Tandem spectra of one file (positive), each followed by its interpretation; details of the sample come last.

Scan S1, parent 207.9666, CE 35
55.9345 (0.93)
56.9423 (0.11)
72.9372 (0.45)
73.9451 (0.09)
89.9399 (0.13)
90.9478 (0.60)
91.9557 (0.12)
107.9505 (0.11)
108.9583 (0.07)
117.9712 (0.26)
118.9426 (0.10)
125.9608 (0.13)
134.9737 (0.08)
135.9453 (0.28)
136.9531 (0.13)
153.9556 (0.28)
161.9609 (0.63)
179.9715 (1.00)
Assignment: Reads as inorganic or metal-containing ion. Estimated probability 0.80. Retention time: 0.2 min.

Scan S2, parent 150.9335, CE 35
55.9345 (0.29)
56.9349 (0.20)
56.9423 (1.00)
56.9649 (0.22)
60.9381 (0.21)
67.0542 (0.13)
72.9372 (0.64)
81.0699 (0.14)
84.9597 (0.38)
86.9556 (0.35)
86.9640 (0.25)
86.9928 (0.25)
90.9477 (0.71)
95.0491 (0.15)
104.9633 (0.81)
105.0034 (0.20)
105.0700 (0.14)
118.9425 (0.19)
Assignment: Reads as inorganic or metal-containing ion. Estimated probability 0.80. The spectrum may be mixed. Retention time: 0.2 min.

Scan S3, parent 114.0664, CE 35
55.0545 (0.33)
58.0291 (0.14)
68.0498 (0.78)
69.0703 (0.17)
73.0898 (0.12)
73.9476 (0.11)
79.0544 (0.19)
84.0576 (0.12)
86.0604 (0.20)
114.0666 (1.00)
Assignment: Ion C4H8N3O+, likely [M+H]+ of C4H7N3O; structure open. The spectrum may be mixed. Retention time: 0.2 min.

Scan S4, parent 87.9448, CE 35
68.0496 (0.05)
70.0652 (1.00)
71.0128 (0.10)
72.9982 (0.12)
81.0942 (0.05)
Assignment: Not annotated. The spectrum may be mixed. Retention time: 0.2 min.

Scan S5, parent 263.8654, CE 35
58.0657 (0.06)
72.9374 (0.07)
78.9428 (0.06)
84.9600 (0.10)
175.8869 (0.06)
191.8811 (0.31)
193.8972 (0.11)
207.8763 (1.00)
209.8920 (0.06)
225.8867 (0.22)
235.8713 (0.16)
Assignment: Reads as inorganic or metal-containing ion. Estimated probability 0.80. Retention time: 0.2 min.

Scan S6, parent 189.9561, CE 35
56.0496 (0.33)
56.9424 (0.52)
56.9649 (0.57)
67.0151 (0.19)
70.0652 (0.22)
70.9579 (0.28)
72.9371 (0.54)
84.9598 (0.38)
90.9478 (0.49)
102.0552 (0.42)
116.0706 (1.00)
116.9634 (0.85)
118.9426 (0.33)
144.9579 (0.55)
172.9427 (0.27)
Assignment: Reads as inorganic or metal-containing ion. Estimated probability 0.80. Retention time: 0.2 min.

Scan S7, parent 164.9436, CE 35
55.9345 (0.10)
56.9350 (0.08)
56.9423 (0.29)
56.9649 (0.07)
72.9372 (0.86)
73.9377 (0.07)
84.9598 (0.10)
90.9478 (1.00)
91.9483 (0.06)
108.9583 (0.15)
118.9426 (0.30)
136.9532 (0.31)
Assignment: Reads as inorganic or metal-containing ion. Estimated probability 0.80. The spectrum may be mixed. Retention time: 0.2 min.

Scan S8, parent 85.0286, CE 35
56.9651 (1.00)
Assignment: Tentative composition C4H5O2+. Another ion of the same compound would help confirm this. Much of the strong signal is not assigned to this ion. The spectrum may be mixed. Retention time: 0.2 min.

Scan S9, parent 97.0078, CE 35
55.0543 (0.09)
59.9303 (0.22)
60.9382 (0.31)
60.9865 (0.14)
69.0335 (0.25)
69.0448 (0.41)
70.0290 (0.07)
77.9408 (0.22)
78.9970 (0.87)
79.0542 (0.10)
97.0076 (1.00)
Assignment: Losses from the precursor: H2O to 78.9970. The spectrum may be mixed. Retention time: 0.2 min.

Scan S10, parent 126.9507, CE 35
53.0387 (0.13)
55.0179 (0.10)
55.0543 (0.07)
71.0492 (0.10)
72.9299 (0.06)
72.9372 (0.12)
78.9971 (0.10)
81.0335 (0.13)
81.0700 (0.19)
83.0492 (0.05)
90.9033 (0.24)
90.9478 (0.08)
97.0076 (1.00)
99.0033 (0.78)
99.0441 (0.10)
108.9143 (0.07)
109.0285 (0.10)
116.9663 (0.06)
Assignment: No annotation. The spectrum may be mixed. Retention time: 0.2 min.

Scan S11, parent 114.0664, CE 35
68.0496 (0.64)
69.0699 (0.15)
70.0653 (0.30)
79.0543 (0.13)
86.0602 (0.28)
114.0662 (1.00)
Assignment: Ion C4H8N3O+, likely [M+H]+ of C4H7N3O; structure open. The spectrum may be mixed. Retention time: 0.2 min.

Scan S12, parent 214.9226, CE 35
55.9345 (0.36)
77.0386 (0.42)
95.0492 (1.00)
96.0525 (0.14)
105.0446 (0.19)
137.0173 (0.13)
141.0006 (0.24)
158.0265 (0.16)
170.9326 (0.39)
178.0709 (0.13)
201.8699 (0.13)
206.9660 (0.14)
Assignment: Losses from the precursor: CO2 to 170.9326. Retention time: 0.2 min.

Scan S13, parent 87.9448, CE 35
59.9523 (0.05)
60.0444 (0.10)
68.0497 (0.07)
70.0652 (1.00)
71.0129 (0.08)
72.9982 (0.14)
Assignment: Not annotated. The spectrum may be mixed. Retention time: 0.3 min.

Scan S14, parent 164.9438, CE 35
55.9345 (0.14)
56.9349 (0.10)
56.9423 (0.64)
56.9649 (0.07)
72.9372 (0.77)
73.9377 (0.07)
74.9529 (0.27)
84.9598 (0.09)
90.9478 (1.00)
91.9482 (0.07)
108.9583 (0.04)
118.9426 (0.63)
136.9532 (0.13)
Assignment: Reads as inorganic or metal-containing ion. Estimated probability 0.80. The spectrum may be mixed. Retention time: 0.3 min.

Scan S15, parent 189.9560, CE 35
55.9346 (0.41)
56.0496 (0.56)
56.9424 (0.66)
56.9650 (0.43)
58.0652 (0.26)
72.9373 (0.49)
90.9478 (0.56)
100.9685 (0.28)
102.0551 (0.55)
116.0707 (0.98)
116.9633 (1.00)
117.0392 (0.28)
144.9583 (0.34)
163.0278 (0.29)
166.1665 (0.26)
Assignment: Reads as inorganic or metal-containing ion. Estimated probability 0.80. Retention time: 0.3 min.

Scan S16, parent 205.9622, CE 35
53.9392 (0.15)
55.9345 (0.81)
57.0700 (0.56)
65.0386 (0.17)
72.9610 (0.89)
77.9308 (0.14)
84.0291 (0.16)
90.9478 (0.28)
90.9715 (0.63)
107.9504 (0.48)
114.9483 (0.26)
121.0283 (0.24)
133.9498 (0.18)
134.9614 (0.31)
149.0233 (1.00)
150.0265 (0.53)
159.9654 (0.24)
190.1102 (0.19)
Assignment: Reads as inorganic or metal-containing ion. Estimated probability 0.80. Retention time: 0.3 min.

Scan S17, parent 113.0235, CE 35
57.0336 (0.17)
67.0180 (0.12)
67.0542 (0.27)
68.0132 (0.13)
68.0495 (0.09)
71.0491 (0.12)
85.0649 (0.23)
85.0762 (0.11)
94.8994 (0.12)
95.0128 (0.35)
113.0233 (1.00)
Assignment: Tentative composition C5H5O3+. The spectrum may be mixed. Retention time: 0.3 min.

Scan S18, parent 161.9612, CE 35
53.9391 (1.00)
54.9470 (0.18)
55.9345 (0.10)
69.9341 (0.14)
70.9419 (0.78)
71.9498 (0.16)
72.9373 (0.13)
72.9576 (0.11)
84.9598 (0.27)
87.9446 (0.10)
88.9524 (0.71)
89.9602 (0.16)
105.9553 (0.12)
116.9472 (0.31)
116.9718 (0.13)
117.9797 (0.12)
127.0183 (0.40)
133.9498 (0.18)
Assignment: Reads as inorganic or metal-containing ion. Estimated probability 0.80. The spectrum may be mixed. Retention time: 0.3 min.

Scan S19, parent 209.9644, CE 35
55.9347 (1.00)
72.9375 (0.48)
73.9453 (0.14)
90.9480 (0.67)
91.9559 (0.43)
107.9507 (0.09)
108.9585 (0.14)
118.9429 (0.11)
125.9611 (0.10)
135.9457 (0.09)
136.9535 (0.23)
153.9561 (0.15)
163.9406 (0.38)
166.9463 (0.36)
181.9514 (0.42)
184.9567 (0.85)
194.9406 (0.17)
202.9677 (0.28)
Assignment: Reads as inorganic or metal-containing ion. Estimated probability 0.80. Retention time: 0.3 min.

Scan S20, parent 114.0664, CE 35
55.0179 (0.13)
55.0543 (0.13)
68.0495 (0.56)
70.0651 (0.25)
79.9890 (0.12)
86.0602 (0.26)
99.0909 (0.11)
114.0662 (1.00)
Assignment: Ion C4H8N3O+, likely [M+H]+ of C4H7N3O; structure open. The spectrum may be mixed. Retention time: 0.3 min.

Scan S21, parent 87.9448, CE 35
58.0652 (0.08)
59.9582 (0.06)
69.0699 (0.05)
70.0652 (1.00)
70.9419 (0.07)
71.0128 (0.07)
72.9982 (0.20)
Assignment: Unassigned. The spectrum may be mixed. Retention time: 0.3 min.

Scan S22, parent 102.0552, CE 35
56.0496 (1.00) (C3H6N+ (CH2O2 lost))
57.0336 (0.21) (C3H5O+ (CH3NO lost))
57.0700 (0.13)
58.0652 (0.33) (C3H8N+ (CO2 lost))
60.0445 (0.29) (C2H6NO+ (C2H2O lost))
72.0527 (0.09)
72.0809 (0.11)
74.0603 (0.09) (C3H8NO+ (CO lost))
74.0966 (0.15)
84.0445 (0.19) (C4H6NO+ (H2O lost))
84.9596 (0.10)
85.0284 (0.78) (C4H5O2+ (NH3 lost))
102.0549 (0.29) (precursor)
Assignment: Ion C4H8NO2+, likely [M+H]+ of C4H7NO2; structure open. Estimated probability 0.78. The spectrum may be mixed. Retention time: 0.3 min.
Candidates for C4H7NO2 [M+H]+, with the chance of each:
- 0.14 Acetoacetamide, CC(=O)CC(N)=O
- 0.86 something else

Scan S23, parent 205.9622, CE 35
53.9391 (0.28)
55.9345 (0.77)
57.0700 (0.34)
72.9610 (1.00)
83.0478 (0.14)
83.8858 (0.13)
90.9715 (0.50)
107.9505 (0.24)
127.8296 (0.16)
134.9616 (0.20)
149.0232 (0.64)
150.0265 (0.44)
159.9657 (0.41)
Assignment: Reads as inorganic or metal-containing ion. Estimated probability 0.80. Retention time: 0.3 min.

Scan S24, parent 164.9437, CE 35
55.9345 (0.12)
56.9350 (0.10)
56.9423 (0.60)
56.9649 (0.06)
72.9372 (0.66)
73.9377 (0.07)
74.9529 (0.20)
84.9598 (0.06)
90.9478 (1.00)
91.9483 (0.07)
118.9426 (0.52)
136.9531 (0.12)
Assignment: Reads as inorganic or metal-containing ion. Estimated probability 0.80. The spectrum may be mixed. Retention time: 0.3 min.

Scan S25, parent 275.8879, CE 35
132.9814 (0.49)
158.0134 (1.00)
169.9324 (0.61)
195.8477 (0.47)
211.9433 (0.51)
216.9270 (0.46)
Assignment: Reads as inorganic or metal-containing ion. Estimated probability 0.65. Retention time: 0.3 min.

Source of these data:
Acquired on: Thermo Orbitrap ID-X tribrid
Run details: run type: pooled QC; material: Blood (plasma); chromatography: Reversed phase; Thermo Accucore C18 (100 2.1mm, 2.6um)
Data set: Metabolomics of COVID patients
